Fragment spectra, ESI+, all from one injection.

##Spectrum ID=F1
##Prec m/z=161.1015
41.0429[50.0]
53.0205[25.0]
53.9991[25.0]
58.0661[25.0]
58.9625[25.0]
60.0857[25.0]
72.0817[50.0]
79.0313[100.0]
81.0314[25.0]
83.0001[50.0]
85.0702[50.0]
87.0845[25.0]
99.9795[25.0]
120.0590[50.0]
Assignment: Formula: undetermined. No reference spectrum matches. Elutes at 3.3 min.

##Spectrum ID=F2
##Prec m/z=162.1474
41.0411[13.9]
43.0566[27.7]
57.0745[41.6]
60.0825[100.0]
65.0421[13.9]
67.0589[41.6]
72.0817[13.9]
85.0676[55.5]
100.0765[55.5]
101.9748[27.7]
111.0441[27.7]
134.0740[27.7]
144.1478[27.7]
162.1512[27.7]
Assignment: Tentative composition C8H20NO2+. This ion alone may not settle the call. Some main peaks are unassigned, so the spectrum may be mixed. Elutes at 3.3 min.

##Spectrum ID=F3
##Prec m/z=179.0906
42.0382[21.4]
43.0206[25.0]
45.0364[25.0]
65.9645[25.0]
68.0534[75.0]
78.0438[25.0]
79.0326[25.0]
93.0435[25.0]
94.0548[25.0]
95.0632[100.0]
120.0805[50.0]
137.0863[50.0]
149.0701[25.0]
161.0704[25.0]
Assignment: Tentative composition C8H11N4O+. This spectrum alone may not be enough to confirm it. Some main peaks are unassigned, so the spectrum may be mixed. Elutes at 3.3 min.

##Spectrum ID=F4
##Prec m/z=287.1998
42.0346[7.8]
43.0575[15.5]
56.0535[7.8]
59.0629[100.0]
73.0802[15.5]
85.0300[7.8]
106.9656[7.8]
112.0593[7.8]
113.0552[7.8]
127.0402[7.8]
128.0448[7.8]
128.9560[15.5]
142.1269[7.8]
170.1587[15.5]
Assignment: Low-mass fragments fit 85.0300 C4H5O2+, 42.0346 C2H4N+. Formula: undetermined. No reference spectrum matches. Elutes at 3.3 min.

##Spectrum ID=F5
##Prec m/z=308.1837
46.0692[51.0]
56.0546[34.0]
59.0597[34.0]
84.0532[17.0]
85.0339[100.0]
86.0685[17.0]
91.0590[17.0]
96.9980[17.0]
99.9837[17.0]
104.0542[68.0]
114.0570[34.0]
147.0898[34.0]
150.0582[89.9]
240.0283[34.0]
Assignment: Low-mass fragments fit 114.0570 C5H8NO2+, 59.0597 C2H7N2+. Formula: undetermined. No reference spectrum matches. Elutes at 3.3 min.

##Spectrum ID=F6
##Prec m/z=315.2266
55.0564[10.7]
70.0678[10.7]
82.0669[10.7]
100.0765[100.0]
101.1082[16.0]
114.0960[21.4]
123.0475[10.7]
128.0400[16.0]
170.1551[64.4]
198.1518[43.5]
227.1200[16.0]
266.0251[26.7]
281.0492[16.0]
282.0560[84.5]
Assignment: Tentative composition C16H31N2O4+. This spectrum alone may not be enough to confirm it. Elutes at 3.3 min.
Peaks: 82.0669 C5H8N+; 100.0765 C5H10NO+; 101.1082 C5H13N2+; 170.1551 C10H20NO+; 198.1518 C11H20NO2+

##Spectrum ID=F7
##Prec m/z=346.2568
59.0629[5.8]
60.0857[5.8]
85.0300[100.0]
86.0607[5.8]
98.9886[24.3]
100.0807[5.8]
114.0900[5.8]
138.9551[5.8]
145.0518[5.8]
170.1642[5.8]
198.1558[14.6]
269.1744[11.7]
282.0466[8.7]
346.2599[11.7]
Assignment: Tentative composition C18H36NO5+. Elutes at 3.3 min.
Peaks: 85.0300 C4H5O2+; 86.0607 C4H8NO+; 145.0518 C6H9O4+; 269.1744 C15H25O4+ (loss of C3H11NO); 346.2599 C18H36NO5+ precursor

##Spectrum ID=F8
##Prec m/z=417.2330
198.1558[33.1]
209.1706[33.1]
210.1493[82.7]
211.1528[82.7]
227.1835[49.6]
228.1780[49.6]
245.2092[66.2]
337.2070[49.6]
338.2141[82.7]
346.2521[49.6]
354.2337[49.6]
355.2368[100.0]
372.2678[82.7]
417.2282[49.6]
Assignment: Ranked ion formulas (unconfirmed): C24H31F2N2O2+ (score 0.09, explains 77%). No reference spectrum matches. Elutes at 3.3 min.

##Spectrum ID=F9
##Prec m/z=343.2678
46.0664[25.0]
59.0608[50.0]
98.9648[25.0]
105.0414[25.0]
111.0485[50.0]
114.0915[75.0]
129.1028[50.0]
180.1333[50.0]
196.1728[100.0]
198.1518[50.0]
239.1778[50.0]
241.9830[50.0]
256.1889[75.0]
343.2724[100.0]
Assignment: Low-mass fragments fit 59.0608 C2H7N2+, 46.0664 C2H8N+. Formula: undetermined. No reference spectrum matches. Elutes at 3.3 min.

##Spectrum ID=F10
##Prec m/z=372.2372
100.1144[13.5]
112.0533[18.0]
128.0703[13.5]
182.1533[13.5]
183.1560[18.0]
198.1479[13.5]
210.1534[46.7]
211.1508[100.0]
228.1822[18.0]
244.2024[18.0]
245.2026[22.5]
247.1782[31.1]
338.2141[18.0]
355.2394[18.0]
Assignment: Low-mass fragments fit 100.1144 C6H14N+. Formula: undetermined. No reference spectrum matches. Elutes at 3.3 min.

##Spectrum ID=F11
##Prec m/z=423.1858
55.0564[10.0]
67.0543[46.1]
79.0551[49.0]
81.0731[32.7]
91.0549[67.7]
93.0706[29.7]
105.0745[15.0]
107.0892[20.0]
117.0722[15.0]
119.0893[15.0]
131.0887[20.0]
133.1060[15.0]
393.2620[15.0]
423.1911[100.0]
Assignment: Tentative composition C19H27N4O7+. This spectrum alone may not be enough to confirm it. Elutes at 3.3 min.
Peaks: 67.0543 C5H7+; 79.0551 C6H7+; 91.0549 C7H7+; 93.0706 C7H9+; 117.0722 C9H9+; 423.1911 C19H27N4O7+ precursor

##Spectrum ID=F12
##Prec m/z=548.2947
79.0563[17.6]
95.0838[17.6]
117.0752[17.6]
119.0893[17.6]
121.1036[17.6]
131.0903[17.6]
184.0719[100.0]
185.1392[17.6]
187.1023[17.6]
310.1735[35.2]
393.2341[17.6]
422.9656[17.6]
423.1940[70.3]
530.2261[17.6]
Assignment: Low-mass fragments fit 121.1036 C9H13+, 79.0563 C6H7+. Formula: undetermined. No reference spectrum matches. Elutes at 3.3 min.

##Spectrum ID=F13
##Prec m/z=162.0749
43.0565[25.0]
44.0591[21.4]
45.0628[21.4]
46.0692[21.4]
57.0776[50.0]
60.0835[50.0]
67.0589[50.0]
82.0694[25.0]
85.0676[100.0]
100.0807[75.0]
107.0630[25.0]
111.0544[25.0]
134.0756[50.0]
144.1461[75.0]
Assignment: Formula: undetermined. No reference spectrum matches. Elutes at 3.3 min.

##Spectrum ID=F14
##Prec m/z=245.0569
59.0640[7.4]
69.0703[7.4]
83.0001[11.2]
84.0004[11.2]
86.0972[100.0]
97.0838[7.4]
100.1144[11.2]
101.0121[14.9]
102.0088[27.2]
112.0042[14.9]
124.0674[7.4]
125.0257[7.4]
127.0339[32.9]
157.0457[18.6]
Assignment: Low-mass fragments fit 112.0042 C4H2NO3+, 69.0703 C5H9+. Formula: undetermined. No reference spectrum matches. Elutes at 3.3 min.

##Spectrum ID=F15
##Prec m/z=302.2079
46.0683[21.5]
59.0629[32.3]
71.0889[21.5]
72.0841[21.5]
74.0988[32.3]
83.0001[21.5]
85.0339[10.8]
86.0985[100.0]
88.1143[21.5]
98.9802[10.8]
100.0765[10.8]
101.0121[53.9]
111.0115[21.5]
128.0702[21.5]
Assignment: Low-mass fragments fit 88.1143 C5H14N+, 86.0985 C5H12N+. Formula: undetermined. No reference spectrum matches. Elutes at 3.3 min.

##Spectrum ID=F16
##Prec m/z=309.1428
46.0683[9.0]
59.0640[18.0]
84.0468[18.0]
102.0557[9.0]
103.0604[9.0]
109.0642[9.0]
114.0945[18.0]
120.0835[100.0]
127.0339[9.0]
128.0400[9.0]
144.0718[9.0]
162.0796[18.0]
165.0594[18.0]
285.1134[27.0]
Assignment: Low-mass fragments fit 102.0557 C4H8NO2+. Formula: undetermined. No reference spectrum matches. Elutes at 3.3 min.

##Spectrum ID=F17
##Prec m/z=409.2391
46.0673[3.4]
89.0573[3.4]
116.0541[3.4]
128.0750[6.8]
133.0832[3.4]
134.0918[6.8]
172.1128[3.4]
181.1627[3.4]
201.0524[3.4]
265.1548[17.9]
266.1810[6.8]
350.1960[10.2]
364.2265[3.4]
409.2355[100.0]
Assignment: Formula: undetermined. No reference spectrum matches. Elutes at 3.3 min.

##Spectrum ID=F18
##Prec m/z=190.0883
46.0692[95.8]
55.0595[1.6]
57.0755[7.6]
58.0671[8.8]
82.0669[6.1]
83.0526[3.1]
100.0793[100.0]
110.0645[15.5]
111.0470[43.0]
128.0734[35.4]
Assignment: Low-mass fragments fit 82.0669 C5H8N+, 58.0671 C3H8N+. Formula: undetermined. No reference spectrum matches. Elutes at 3.3 min.

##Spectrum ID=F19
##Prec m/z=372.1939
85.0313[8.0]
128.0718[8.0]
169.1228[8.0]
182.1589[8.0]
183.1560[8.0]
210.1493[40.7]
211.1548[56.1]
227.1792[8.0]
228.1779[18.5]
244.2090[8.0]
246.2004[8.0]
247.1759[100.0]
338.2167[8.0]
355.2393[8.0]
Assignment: Ranked ion formulas (unconfirmed): C17H30N3O4S+ (score 0.12, explains 63%). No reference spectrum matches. Elutes at 3.3 min.

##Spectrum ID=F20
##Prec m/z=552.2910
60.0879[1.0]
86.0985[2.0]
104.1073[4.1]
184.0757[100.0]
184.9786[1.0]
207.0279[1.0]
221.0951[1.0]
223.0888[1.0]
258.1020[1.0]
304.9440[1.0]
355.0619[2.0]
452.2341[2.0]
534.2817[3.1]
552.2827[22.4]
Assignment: Ranked ion formulas (unconfirmed): C27H42N3O9+ (score 0.17, explains 77%). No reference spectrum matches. Elutes at 3.3 min.

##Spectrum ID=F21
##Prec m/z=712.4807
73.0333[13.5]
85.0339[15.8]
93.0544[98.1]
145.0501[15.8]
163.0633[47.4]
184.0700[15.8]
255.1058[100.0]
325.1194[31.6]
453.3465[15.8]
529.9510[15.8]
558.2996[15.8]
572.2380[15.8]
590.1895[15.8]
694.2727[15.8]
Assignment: Tentative composition C35H70NO13+. Elutes at 3.3 min.

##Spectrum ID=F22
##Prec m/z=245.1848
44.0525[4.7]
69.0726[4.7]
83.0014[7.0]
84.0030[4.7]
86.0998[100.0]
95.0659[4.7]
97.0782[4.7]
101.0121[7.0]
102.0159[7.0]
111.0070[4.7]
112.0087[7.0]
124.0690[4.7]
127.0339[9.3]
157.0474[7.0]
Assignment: Tentative composition C12H25N2O3+. Some main peaks are unassigned, so the spectrum may be mixed. Elutes at 3.3 min.

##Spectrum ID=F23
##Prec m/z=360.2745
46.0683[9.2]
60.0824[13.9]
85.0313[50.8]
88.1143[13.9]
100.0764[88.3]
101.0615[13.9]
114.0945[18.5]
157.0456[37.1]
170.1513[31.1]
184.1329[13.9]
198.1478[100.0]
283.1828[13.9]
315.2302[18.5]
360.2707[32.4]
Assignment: Low-mass fragments fit 88.1143 C5H14N+, 60.0824 C3H10N+. Formula: undetermined. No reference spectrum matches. Elutes at 3.3 min.

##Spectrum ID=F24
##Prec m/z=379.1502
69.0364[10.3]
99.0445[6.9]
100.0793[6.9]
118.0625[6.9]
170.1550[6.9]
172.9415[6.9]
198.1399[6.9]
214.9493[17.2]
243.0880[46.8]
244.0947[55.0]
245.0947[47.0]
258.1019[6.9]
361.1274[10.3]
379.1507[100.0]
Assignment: Ranked ion formulas (unconfirmed): C18H23N2O7+ (score 0.12, explains 57%). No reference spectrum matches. Elutes at 3.3 min.

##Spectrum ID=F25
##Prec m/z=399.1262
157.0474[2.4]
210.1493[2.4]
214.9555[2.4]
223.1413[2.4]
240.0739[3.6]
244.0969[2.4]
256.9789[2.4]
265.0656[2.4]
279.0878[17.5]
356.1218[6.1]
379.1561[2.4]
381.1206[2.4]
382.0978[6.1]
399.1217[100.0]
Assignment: Precursor loses H2O to 381.1206, HNCO to 356.1218. Formula: undetermined. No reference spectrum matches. Elutes at 3.3 min.

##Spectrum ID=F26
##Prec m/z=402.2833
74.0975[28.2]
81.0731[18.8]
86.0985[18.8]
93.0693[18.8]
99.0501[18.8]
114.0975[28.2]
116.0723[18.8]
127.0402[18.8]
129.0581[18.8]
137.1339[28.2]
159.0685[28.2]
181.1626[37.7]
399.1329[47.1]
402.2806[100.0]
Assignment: Low-mass fragments fit 137.1339 C10H17+, 116.0723 C5H10NO2+, 86.0985 C5H12N+, 74.0975 C4H12N+. Formula: undetermined. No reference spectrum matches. Elutes at 3.3 min.

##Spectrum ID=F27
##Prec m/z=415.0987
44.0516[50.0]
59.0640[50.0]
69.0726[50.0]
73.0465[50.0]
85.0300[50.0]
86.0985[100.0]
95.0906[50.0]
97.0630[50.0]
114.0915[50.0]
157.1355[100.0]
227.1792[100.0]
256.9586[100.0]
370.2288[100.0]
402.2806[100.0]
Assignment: Composition C17H20KN4O6+; not identified further. This ion alone may not settle the call. Some main peaks are unassigned, so the spectrum may be mixed. Elutes at 3.3 min.

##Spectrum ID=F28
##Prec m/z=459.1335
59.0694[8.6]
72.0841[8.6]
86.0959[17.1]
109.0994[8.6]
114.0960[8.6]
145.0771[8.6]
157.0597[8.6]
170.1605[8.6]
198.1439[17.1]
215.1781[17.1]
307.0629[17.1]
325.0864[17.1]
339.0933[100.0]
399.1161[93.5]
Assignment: Precursor loses C2H4O2 to 399.1161. Low-mass fragments fit 86.0959 C5H12N+. Formula: undetermined. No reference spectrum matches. Elutes at 3.3 min.

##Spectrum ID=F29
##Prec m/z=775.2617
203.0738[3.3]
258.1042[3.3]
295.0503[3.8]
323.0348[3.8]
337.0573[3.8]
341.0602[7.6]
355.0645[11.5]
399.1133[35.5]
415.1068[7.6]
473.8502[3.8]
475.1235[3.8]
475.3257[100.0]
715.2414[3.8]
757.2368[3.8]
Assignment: Tentative composition C34H40N8NaO12+. This ion alone may not settle the call. Some main peaks are unassigned, so the spectrum may be mixed. Elutes at 3.3 min.

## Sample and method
Species: Haliotis discus hannai
Instrument: ABI Sciex 5600 TripleTOF
This injection: method: positive ion mode, HILIC; acclimation: 30 °C for 62 days; material: hepatopancreas; treatment: 31 °C acute heat for 3 hours; chromatography: HILIC; Acquity UPLC BEH Amide (100 x 2.1mm, 1.7µm); heat exposure: group H exposure to 31°C for 3hours
Dataset: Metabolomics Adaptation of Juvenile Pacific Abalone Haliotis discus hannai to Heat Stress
